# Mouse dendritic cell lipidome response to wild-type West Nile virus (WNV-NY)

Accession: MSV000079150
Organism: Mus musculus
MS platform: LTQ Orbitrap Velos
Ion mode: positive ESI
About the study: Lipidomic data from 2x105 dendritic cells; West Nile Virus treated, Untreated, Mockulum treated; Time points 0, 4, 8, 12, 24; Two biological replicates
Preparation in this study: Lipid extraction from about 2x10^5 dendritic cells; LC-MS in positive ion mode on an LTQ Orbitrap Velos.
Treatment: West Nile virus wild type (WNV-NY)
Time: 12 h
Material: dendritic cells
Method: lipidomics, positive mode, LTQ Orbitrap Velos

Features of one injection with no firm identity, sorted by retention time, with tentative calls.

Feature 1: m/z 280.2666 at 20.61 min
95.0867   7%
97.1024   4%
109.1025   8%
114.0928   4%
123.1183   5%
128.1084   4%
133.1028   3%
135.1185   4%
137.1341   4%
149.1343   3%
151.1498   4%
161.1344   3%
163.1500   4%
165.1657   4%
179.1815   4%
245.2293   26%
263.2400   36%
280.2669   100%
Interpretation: Likely the lipid FA 18:2 amide (C18H33NO, [M+H]+). (p = 0.71).
Annotated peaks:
95.0867 C7H11+
97.1024 C7H13+
109.1025 C8H13+
114.0928 C6H12NO+
123.1183 C9H15+
128.1084 C7H14NO+
133.1028 C10H13+
135.1185 C10H15+
137.1341 C10H17+
149.1343 C11H17+
151.1498 C11H19+
163.1500 C12H19+
165.1657 C12H21+
179.1815 C13H23+
245.2293 C18H29+
263.2400 C18H31O+
280.2669 precursor

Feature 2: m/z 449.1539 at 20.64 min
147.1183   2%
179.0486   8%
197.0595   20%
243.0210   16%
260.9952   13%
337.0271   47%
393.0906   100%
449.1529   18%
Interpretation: Neutral losses: C4H8 to 393.0906. Candidate ion formulas, none certain: C16H25N4O11+, score 0.15.

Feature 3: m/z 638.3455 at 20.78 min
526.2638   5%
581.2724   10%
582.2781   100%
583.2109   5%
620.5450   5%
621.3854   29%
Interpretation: Candidate ion formulas, none certain: C29H52NO14+, score 0.09.
